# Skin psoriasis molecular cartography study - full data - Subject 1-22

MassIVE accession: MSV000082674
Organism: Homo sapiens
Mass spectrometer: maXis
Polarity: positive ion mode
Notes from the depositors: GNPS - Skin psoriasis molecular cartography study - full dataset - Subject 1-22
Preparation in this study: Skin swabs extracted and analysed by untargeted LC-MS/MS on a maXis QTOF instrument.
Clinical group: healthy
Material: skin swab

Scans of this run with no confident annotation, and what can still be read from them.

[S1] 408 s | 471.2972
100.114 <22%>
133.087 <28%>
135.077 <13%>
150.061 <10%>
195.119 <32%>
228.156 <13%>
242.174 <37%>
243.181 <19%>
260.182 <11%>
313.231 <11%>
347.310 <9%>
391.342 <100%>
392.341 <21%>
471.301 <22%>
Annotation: Tentative composition C22H47O8S+. This scan alone may not settle the call.

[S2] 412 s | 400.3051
83.050 <5%> [C5H7O+]
154.121 <3%>
189.164 <3%>
196.140 <8%>
199.167 <9%>
228.159 <100%> [C12H22NO3+]
229.169 <6%>
231.182 <4%>
246.175 <17%>
254.251 <5%>
272.253 <7%>
368.204 <4%>
368.280 <11%> [C21H38NO4+ (loss of CH4O)]
400.310 <19%> [C22H42NO5+ precursor]
Annotation: Tentative composition C22H42NO5+.
Structure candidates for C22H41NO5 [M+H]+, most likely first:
  2-(7-decanoyloxydecanoylamino)acetic acid, CCCCCCCCCC(=O)OC(CCC)CCCCCC(=O)NCC(=O)O, p=0.19
  not listed, p=0.81

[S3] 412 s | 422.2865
105.065 <4%>
118.123 <4%> [C6H16NO+]
141.165 <4%>
161.128 <4%>
188.106 <3%>
191.195 <3%>
228.159 <88%> [C12H22NO3+]
229.172 <6%>
258.148 <3%>
265.250 <3%>
310.126 <5%>
341.258 <6%>
353.281 <3%>
422.289 <100%> [C22H41NNaO5+ precursor]
Annotation: Tentative composition C22H41NNaO5+. Another ion of the same compound would help confirm this.
